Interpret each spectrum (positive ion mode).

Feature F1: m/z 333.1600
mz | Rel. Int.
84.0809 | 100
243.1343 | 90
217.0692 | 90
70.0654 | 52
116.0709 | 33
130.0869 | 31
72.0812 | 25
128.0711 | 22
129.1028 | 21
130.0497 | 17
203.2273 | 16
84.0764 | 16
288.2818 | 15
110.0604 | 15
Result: By mass alone: 130.0497 C5H8NO3+, 116.0709 C5H10NO2+, 110.0604 C6H8NO+, 84.0809 C5H10N+, 72.0812 C4H10N+, 70.0654 C4H8N+. Commonly read as 84.0809 (lysine or pipecolate immonium), 70.0654 (proline immonium), though other structures fit. Retention 0.3 min.

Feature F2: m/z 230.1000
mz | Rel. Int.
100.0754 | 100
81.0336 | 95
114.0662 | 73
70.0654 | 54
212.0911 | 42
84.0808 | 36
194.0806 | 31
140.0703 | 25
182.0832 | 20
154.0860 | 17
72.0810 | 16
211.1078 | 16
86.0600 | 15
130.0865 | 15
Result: By mass alone: 130.0865 C6H12NO2+, 114.0662 C4H8N3O+, 100.0754 C5H10NO+, 86.0600 C4H8NO+, 84.0808 C5H10N+, 72.0810 C4H10N+, 70.0654 C4H8N+. Commonly read as 84.0808 (lysine or pipecolate immonium), 70.0654 (proline immonium), though other structures fit. Retention 0.4 min.

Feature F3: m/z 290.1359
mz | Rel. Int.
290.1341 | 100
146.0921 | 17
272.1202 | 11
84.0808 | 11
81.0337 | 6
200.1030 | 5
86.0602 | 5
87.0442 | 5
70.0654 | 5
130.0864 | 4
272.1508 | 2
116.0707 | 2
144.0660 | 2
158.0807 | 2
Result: By mass alone: 158.0807 C7H12NO3+, 146.0921 C5H12N3O2+, 130.0864 C6H12NO2+, 116.0707 C5H10NO2+, 87.0442 C4H7O2+, 86.0602 C4H8NO+, 84.0808 C5H10N+, 81.0337 C5H5O+, 70.0654 C4H8N+. Commonly read as 84.0808 (lysine or pipecolate immonium), 70.0654 (proline immonium), though other structures fit. Retention 0.3 min.

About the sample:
Organism or sample type: Rattus norvegicus
Mass spectrometer: Q Exactive
Material: cecum
Extract: 50% MeOH
Method: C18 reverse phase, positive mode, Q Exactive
Setting: site MI
Data set: CMI - SEED - Cecum Metabolomics
Keywords: rat, cecum, SEED, CMI
Repository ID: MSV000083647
